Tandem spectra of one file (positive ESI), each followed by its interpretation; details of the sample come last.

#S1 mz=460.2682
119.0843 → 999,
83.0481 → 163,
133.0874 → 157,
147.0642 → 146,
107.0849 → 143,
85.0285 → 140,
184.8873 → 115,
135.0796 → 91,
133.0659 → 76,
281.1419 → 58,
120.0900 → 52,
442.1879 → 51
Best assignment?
Ion formula probably C26H38NO6+. A better scan would help confirm this. RT = 1111 s

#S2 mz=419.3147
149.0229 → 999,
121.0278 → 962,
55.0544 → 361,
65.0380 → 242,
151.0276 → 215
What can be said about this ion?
Likely formula C26H42O4 ([M+H]+, ion C26H43O4+). Class: Benzene and substituted derivatives. Estimated probability 0.94. RT = 1108 s.
Assigned peaks: 55.0544 C4H7+; 65.0380 C5H5+; 121.0278 C7H5O2+; 149.0229 C8H5O3+
Structure candidates for C26H42O4 [M+H]+, most likely first: 14% Diisononyl phthalate, CC(C)CCCCCCOC(=O)c1ccccc1C(=O)OCCCCCCC(C)C; 10% Octyl decyl phthalate, CCCCCCCCCCOC(=O)c1ccccc1C(=O)OCCCCCCCC; 4% Dinonyl phthalate, CCCCCCCCCOC(=O)c1ccccc1C(=O)OCCCCCCCCC; 4% 1-O-heptyl 2-O-undecyl benzene-1,2-dicarboxylate, CCCCCCCCCCCOC(=O)c1ccccc1C(=O)OCCCCCCC; 68% other

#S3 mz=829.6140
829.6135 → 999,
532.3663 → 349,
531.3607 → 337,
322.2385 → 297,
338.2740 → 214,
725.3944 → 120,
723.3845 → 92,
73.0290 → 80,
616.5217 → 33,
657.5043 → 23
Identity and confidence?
Likely siloxane background ion. A better scan would help confirm this. Estimated probability 0.92. RT = 1110 s

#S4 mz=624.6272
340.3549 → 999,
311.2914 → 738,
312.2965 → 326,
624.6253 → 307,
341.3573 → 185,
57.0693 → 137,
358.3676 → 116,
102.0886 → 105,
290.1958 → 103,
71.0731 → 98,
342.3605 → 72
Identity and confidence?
Ion formula probably C40H82NO3+. A better scan would help confirm this. RT = 1112 s

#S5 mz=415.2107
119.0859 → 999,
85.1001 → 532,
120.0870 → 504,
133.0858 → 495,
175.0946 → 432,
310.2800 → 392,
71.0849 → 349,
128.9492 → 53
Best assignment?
Tentatively Schizandrin, COc1cc2c(c(OC)c1OC)-c1c(cc(OC)c(OC)c1OC)CC(C)(O)C(C)C2 (C24H32O7, [M+H-H2O]+). Estimated probability 0.56. RT = 1115 s.
Assigned peaks: 71.0849 C5H11+; 85.1001 C6H13+; 119.0859 C9H11+
Structure candidates for C24H32O7 [M+H-H2O]+, most likely first: 56% Schizandrin, COc1cc2c(c(OC)c1OC)-c1c(cc(OC)c(OC)c1OC)CC(C)(O)C(C)C2; 44% other

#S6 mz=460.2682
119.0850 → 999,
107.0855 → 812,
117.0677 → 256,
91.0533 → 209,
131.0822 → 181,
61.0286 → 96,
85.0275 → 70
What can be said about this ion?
Ion formula probably C26H38NO6+. A better scan would help confirm this. Estimated probability 0.85. RT = 1114 s.
Assigned peaks: 61.0286 C2H5O2+; 85.0275 C4H5O2+; 91.0533 C7H7+; 107.0855 C8H11+; 119.0850 C9H11+

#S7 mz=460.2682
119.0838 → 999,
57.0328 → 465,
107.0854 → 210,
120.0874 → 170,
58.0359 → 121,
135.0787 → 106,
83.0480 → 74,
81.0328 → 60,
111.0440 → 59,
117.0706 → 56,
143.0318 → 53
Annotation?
Ion formula probably C26H38NO6+. A better scan would help confirm this. Some main peaks are unassigned, so the spectrum may be mixed. RT = 1111 s

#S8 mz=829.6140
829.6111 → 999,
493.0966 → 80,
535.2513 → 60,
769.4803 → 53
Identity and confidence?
Likely siloxane background ion. A better scan would help confirm this. Estimated probability 0.93. RT = 1110 s

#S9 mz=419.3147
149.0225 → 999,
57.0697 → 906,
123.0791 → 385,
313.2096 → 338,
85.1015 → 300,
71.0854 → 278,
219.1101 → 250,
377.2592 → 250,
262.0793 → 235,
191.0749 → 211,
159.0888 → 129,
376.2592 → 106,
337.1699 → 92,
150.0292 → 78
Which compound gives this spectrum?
Likely formula C26H42O4 ([M+H]+, ion C26H43O4+). Class: Benzene and substituted derivatives. Estimated probability 0.83. RT = 1113 s.
Assigned peaks: 57.0697 C4H9+; 71.0854 C5H11+; 85.1015 C6H13+; 149.0225 C8H5O3+; 376.2592 C23H36O4+•
Structure candidates for C26H42O4 [M+H]+, most likely first: 17% Diisononyl phthalate, CC(C)CCCCCCOC(=O)c1ccccc1C(=O)OCCCCCCC(C)C; 9% Maxacalcitol, C=C1C(=CC=C2CCCC3(C)C2CCC3C(C)OCCC(C)(C)O)CC(O)CC1O; 3% Octyl decyl phthalate, CCCCCCCCCCOC(=O)c1ccccc1C(=O)OCCCCCCCC; 71% other

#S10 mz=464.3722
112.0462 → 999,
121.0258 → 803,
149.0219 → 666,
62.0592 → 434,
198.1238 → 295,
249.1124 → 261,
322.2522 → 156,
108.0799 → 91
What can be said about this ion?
Ion formula probably C28H50NO4+. RT = 1115 s

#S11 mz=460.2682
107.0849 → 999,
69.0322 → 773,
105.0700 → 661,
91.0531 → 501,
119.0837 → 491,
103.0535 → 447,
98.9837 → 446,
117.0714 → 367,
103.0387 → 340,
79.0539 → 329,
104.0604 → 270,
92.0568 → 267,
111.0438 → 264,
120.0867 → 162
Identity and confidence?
Ion formula probably C26H38NO6+. A better scan would help confirm this. RT = 1109 s

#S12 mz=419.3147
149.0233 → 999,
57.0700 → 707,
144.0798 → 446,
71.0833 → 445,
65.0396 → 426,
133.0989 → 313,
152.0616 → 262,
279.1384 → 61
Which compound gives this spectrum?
Likely formula C26H42O4 ([M+H]+, ion C26H43O4+). Class: Benzene and substituted derivatives. A better scan would help confirm this. Estimated probability 0.77. RT = 1111 s.
Assigned peaks: 57.0700 C4H9+; 149.0233 C8H5O3+; 152.0616 C12H8+•
Structure candidates for C26H42O4 [M+H]+, most likely first: 15% Diisononyl phthalate, CC(C)CCCCCCOC(=O)c1ccccc1C(=O)OCCCCCCC(C)C; 8% Maxacalcitol, C=C1C(=CC=C2CCCC3(C)C2CCC3C(C)OCCC(C)(C)O)CC(O)CC1O; 3% Octyl decyl phthalate, CCCCCCCCCCOC(=O)c1ccccc1C(=O)OCCCCCCCC; 74% other

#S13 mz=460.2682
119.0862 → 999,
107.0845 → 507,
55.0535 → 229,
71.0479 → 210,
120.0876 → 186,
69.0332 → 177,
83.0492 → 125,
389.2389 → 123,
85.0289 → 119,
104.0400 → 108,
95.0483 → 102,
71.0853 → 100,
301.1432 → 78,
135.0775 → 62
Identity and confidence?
Ion formula probably C26H38NO6+. A better scan would help confirm this. Estimated probability 0.85. RT = 1114 s.
Assigned peaks: 55.0535 C4H7+; 69.0332 C4H5O+; 71.0853 C5H11+; 83.0492 C5H7O+; 85.0289 C4H5O2+; 95.0483 C6H7O+; 107.0845 C8H11+; 119.0862 C9H11+; 301.1432 C18H21O4+

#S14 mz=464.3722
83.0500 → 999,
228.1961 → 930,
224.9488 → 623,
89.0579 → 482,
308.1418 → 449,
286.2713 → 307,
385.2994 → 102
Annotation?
Ion formula probably C28H50NO4+. Estimated probability 0.59. RT = 1115 s.
Assigned peaks: 83.0500 C5H7O+; 228.1961 C13H26NO2+; 385.2994 C25H39NO2+•

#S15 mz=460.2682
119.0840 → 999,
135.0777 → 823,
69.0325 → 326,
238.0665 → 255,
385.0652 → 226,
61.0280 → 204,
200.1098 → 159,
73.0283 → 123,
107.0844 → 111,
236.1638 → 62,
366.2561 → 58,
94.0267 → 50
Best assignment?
Ion formula probably C26H38NO6+. A better scan would help confirm this. Some main peaks are unassigned, so the spectrum may be mixed. RT = 1112 s

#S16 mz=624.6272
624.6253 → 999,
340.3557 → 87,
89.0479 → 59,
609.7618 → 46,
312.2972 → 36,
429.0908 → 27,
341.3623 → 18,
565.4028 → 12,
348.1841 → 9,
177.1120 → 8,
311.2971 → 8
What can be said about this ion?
Ion formula probably C40H82NO3+. RT = 1109 s

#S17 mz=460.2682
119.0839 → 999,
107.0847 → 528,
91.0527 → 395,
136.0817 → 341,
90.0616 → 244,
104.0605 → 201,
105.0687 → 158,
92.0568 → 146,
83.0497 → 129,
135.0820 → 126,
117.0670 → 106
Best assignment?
Ion formula probably C26H38NO6+. A better scan would help confirm this. Some main peaks are unassigned, so the spectrum may be mixed. RT = 1111 s

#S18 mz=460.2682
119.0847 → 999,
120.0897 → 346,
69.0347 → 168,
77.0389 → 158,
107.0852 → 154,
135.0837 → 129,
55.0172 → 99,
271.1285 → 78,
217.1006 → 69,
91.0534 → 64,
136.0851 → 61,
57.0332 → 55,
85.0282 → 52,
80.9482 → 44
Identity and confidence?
Ion formula probably C26H38NO6+. A better scan would help confirm this. Estimated probability 0.85. RT = 1109 s.
Assigned peaks: 55.0172 C3H3O+; 57.0332 C3H5O+; 77.0389 C6H5+; 85.0282 C4H5O2+; 91.0534 C7H7+; 107.0852 C8H11+; 119.0847 C9H11+; 217.1006 C17H13+

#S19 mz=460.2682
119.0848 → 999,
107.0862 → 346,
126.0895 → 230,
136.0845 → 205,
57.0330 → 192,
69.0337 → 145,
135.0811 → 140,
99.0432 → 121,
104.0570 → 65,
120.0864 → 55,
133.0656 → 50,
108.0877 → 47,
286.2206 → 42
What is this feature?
Ion formula probably C26H38NO6+. A better scan would help confirm this. Estimated probability 0.79. RT = 1107 s.
Assigned peaks: 57.0330 C3H5O+; 69.0337 C4H5O+; 99.0432 C5H7O2+; 107.0862 C8H11+; 119.0848 C9H11+; 133.0656 C9H9O+; 135.0811 C9H11O+

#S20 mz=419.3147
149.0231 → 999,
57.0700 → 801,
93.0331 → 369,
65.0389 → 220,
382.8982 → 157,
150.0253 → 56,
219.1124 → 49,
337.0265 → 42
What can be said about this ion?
[M+H]+ of C26H42O4; a weak lead is Diisononyl phthalate, CC(C)CCCCCCOC(=O)c1ccccc1C(=O)OCCCCCCC(C)C or something close to it. Class: Benzene and substituted derivatives. Estimated probability 0.58. RT = 1109 s.
Assigned peaks: 57.0700 C4H9+; 65.0389 C5H5+; 93.0331 C6H5O+; 149.0231 C8H5O3+
Structure candidates for C26H42O4 [M+H]+, most likely first: 58% Diisononyl phthalate, CC(C)CCCCCCOC(=O)c1ccccc1C(=O)OCCCCCCC(C)C; 6% CC(C)CCCCCCCOC(=O)c1ccccc1C(=O)OCCCCCC(C)C; 5% Dinonyl phthalate, CCCCCCCCCOC(=O)c1ccccc1C(=O)OCCCCCCCCC; 5% Bis(3,5,5-trimethylhexyl) phthalate, CC(CCOC(=O)c1ccccc1C(=O)OCCC(C)CC(C)(C)C)CC(C)(C)C; 4% CC(C)CCCCCCCCOC(=O)c1ccccc1C(=O)OCCCCC(C)C; 22% other

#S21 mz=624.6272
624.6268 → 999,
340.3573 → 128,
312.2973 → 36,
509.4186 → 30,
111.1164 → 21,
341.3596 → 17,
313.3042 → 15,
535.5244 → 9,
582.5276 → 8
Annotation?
Ion formula probably C40H82NO3+. Estimated probability 0.87. RT = 1114 s.
Assigned peaks: 111.1164 C8H15+; 340.3573 C22H46NO+; 624.6268 C40H82NO3+ (precursor)

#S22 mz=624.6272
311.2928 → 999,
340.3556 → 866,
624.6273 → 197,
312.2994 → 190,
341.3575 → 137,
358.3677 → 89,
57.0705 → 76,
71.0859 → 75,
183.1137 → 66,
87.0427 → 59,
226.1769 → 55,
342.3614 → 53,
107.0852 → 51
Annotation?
[M+H]+ of C40H81NO3; a weak lead is 2-[2-hydroxyethyl(octadecyl)amino]ethyl octadecanoate, CCCCCCCCCCCCCCCCCCN(CCO)CCOC(=O)CCCCCCCCCCCCCCCCC or something close to it. Class: Fatty Acyls. Estimated probability 0.69. RT = 1109 s.
Assigned peaks: 57.0705 C4H9+; 71.0859 C5H11+; 107.0852 C8H11+; 311.2928 C20H39O2+; 340.3556 C22H46NO+; 358.3677 C22H48NO2+; 624.6273 C40H82NO3+ (precursor)
Structure candidates for C40H81NO3 [M+H]+, most likely first: 69% 2-[2-hydroxyethyl(octadecyl)amino]ethyl octadecanoate, CCCCCCCCCCCCCCCCCCN(CCO)CCOC(=O)CCCCCCCCCCCCCCCCC; 31% other

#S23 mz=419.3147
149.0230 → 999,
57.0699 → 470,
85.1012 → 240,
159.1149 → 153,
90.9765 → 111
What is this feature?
[M+H]+ of C26H42O4; a weak lead is Diisononyl phthalate, CC(C)CCCCCCOC(=O)c1ccccc1C(=O)OCCCCCCC(C)C or something close to it. Estimated probability 0.66. RT = 1109 s.
Assigned peaks: 57.0699 C4H9+; 85.1012 C6H13+; 149.0230 C8H5O3+
Structure candidates for C26H42O4 [M+H]+, most likely first: 16% Diisononyl phthalate, CC(C)CCCCCCOC(=O)c1ccccc1C(=O)OCCCCCCC(C)C; 5% Bis(3,5,5-trimethylhexyl) phthalate, CC(CCOC(=O)c1ccccc1C(=O)OCCC(C)CC(C)(C)C)CC(C)(C)C; 79% other

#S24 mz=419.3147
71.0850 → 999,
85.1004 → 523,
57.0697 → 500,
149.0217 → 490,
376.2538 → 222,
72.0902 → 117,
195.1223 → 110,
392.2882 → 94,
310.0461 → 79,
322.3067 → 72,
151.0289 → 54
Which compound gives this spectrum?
Likely formula C26H42O4 ([M+H]+, ion C26H43O4+). Class: Benzene and substituted derivatives. A better scan would help confirm this. Estimated probability 0.84. RT = 1113 s.
Assigned peaks: 57.0697 C4H9+; 71.0850 C5H11+; 85.1004 C6H13+
Structure candidates for C26H42O4 [M+H]+, most likely first: 8% Diisononyl phthalate, CC(C)CCCCCCOC(=O)c1ccccc1C(=O)OCCCCCCC(C)C; 4% Octyl decyl phthalate, CCCCCCCCCCOC(=O)c1ccccc1C(=O)OCCCCCCCC; 4% CC(C)CCCCCCCCOC(=O)c1ccccc1C(=O)OCCCCC(C)C; 84% other

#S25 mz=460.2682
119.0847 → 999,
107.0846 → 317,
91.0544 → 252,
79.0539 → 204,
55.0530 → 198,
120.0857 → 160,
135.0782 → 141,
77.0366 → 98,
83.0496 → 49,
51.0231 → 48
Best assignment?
Ion formula probably C26H38NO6+. A better scan would help confirm this. Estimated probability 0.85. RT = 1107 s.
Assigned peaks: 51.0231 C4H3+; 79.0539 C6H7+; 83.0496 C5H7O+; 91.0544 C7H7+; 107.0846 C8H11+; 119.0847 C9H11+

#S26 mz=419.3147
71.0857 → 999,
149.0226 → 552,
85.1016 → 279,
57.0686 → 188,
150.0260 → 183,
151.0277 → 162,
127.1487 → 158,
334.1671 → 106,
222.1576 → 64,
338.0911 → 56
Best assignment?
Candidate ion formulas, none certain: C26H43O4+ (score 0.79, explains 52%). If right, neutral C26H42O4, [M+H]+. Under C26H43O4+: fragments: 149.0226 C8H5O3+, 127.1487 C9H19+, 85.1016 C6H13+, 71.0857 C5H11+. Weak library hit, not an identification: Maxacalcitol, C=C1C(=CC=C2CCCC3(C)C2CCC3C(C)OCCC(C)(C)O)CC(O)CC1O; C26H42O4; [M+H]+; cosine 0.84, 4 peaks. RT = 1114 s

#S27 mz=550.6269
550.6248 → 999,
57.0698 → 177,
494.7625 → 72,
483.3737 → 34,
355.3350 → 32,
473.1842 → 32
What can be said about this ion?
Ion formula probably C38H80N+. Estimated probability 0.89. RT = 1109 s.
Assigned peaks: 57.0698 C4H9+; 550.6248 C38H80N+ (precursor)

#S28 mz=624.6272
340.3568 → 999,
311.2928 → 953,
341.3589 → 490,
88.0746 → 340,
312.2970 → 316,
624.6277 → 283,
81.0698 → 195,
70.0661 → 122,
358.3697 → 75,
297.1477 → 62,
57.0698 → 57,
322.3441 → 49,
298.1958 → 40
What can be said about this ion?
[M+H]+ of C40H81NO3; a weak lead is 2-[2-hydroxyethyl(octadecyl)amino]ethyl octadecanoate, CCCCCCCCCCCCCCCCCCN(CCO)CCOC(=O)CCCCCCCCCCCCCCCCC or something close to it. Class: Fatty Acyls. Estimated probability 0.70. RT = 1114 s.
Assigned peaks: 57.0698 C4H9+; 81.0698 C6H9+; 88.0746 C4H10NO+; 311.2928 C20H39O2+; 340.3568 C22H46NO+; 358.3697 C22H48NO2+; 624.6277 C40H82NO3+ (precursor)
Structure candidates for C40H81NO3 [M+H]+, most likely first: 70% 2-[2-hydroxyethyl(octadecyl)amino]ethyl octadecanoate, CCCCCCCCCCCCCCCCCCN(CCO)CCOC(=O)CCCCCCCCCCCCCCCCC; 30% other

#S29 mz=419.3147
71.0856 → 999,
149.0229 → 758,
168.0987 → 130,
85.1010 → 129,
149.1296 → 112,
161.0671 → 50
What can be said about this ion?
[M+H]+ of C26H42O4; probably Diisononyl phthalate, CC(C)CCCCCCOC(=O)c1ccccc1C(=O)OCCCCCCC(C)C or a near isomer. Class: Benzene and substituted derivatives. Estimated probability 0.81. RT = 1111 s.
Assigned peaks: 71.0856 C5H11+; 85.1010 C6H13+; 149.0229 C8H5O3+
Structure candidates for C26H42O4 [M+H]+, most likely first: 20% Diisononyl phthalate, CC(C)CCCCCCOC(=O)c1ccccc1C(=O)OCCCCCCC(C)C; 9% Bis(3,5,5-trimethylhexyl) phthalate, CC(CCOC(=O)c1ccccc1C(=O)OCCC(C)CC(C)(C)C)CC(C)(C)C; 5% bis(2,4-dimethylheptyl) benzene-1,2-dicarboxylate, CCCC(C)CC(C)COC(=O)c1ccccc1C(=O)OCC(C)CC(C)CCC; 4% Dinonyl phthalate, CCCCCCCCCOC(=O)c1ccccc1C(=O)OCCCCCCCCC; 62% other

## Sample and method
Source: Tolypocladium inflatum
Mass spectrometer: 6545 Q-TOF LC/MS
Preparation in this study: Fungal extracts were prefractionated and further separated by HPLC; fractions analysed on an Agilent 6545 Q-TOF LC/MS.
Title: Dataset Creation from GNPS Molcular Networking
